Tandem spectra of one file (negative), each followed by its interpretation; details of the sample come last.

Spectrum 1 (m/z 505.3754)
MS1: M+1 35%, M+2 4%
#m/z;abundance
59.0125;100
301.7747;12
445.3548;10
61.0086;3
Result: Best ion formula, uncertain: C27H53O8-. A better scan would help confirm this. Elutes at 480 s. Energy setting: 40.

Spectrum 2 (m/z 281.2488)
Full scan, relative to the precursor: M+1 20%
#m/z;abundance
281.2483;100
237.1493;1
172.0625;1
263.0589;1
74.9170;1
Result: Composition C18H33O2-; not identified further. May be an in-source fragment. Elutes at 481 s. Energy setting: 40.

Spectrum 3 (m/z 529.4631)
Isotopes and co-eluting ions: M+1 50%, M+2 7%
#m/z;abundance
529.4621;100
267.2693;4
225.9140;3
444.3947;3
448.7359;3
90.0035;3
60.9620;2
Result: Best ion formula, uncertain: C35H61O3-. A better scan would help confirm this. Elutes at 481 s. Energy setting: 40.

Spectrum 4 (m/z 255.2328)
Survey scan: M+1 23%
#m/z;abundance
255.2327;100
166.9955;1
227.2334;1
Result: Best ion formula, uncertain: C16H31O2-. A better scan would help confirm this. Elutes at 482 s. Energy setting: 40.

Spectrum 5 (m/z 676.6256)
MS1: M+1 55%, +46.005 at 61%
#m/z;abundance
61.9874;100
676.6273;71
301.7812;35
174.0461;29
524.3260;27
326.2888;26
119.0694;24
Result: Best ion formula, uncertain: C43H82NO4-. Another ion of the same compound would help confirm this. Elutes at 483 s. Energy setting: 40.

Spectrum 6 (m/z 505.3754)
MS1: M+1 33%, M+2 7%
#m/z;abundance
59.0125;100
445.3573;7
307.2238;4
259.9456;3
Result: Best ion formula, uncertain: C27H53O8-. A better scan would help confirm this. Elutes at 485 s. Energy setting: 40.

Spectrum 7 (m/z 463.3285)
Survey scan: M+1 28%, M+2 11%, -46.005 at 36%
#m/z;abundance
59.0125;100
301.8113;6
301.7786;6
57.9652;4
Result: Best ion formula, uncertain: C24H47O8-. A better scan would help confirm this. Elutes at 485 s. Energy setting: 40.

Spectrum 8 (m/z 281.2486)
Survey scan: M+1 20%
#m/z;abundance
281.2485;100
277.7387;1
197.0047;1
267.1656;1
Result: Best ion formula, uncertain: C18H33O2-. May be an in-source fragment. Elutes at 486 s. Energy setting: 40.

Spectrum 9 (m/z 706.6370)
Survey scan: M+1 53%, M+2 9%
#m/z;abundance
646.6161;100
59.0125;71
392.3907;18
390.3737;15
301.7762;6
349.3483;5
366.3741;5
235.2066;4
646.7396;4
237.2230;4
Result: Composition C44H84NO5-; not identified further. Elutes at 486 s. Energy setting: 40.

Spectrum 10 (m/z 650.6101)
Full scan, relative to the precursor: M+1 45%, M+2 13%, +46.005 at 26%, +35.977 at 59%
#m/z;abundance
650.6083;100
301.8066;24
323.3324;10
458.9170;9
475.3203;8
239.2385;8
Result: Best ion formula, uncertain: C41H80NO4-. Elutes at 487 s. Energy setting: 40.

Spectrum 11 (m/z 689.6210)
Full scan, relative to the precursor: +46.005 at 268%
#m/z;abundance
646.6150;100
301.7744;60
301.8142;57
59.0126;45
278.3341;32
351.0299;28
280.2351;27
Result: Likely inorganic or metal-containing ion. A better scan would help confirm this. Elutes at 487 s. Energy setting: 40.

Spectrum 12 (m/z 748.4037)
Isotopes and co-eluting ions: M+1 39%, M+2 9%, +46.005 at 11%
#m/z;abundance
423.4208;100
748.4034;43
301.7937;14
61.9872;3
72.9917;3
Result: Tentative formulas, best first: C38H58N3O12-, score 0.12. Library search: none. Elutes at 487 s. Energy setting: 40.

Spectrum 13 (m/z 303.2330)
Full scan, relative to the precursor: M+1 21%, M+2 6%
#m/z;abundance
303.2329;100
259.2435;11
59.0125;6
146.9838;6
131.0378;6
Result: Ion C20H31O2-, likely [M-H]- of C20H32O2; structure open. Elutes at 488 s. Energy setting: 40.

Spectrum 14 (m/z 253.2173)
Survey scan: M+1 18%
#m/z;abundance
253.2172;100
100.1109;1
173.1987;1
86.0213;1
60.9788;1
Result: Best ion formula, uncertain: C16H29O2-. May be an in-source fragment. Elutes at 488 s. Energy setting: 40.

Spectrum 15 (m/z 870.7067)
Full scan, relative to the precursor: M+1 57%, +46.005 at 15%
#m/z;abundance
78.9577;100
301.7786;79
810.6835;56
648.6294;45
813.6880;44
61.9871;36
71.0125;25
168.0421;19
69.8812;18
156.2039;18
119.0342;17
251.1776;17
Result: Best ion formula, uncertain: C50H96NO10-. Elutes at 488 s. Energy setting: 40.

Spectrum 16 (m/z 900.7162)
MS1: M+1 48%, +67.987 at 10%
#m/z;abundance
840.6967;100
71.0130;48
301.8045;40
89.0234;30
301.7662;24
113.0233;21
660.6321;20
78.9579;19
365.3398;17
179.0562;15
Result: Composition C51H98NO11-; not identified further. A better scan would help confirm this. Elutes at 489 s. Energy setting: 40.

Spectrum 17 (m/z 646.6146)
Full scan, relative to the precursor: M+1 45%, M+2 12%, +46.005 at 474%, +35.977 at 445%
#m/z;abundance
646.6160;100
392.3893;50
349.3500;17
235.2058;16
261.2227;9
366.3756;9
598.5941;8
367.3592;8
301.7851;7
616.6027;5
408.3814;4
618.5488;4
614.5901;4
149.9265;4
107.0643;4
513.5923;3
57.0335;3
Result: A weak lead: Cer 42:2;O2, C42H81NO3, [M-H]-. Elutes at 489 s. Energy setting: 40.
Annotated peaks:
57.0335: C3H5O-
235.2058: C16H27O-
261.2227: C18H29O-
392.3893: C26H50NO-
598.5941: C41H76NO- (CH4O2 lost)
616.6027: C41H78NO2- (CH2O lost)
646.6160: C42H80NO3- (precursor)

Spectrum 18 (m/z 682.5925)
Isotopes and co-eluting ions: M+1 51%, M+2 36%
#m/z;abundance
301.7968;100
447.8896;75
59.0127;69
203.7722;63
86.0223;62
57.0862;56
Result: Composition C42H81ClNO3-; not identified further. Another ion of the same compound would help confirm this. Some main peaks are unassigned, so the spectrum may be mixed. Elutes at 489 s. Energy setting: 40.

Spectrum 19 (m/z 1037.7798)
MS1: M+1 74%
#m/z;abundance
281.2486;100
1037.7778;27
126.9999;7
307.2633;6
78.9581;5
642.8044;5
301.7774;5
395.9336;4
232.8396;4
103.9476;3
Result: Best ion formula, uncertain: C60H110O11P-. A better scan would help confirm this. Elutes at 489 s. Energy setting: 40.
Annotated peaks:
78.9581: O3P-
281.2486: C18H33O2-
307.2633: C20H35O2-
1037.7778: C60H110O11P- (precursor)
Structure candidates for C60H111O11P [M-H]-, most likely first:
CCCCCCCCC=CCCCCCCCC(=O)OCC(O)COP(=O)(O)OCC(COC(=O)CCCCCCCC=CCCCCCCCC)OC(=O)CCCCCCCC=CCCCCCCCC: 27%
other: 73%

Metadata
Organism: Homo sapiens; Rickettsia parkeri
Mass spectrometer: Thermo Q Exactive HF hybrid Orbitrap
This injection: treatment: Rickettsia parkeri infection; strain: A549; time: 4 days; material: A549 cells
Project: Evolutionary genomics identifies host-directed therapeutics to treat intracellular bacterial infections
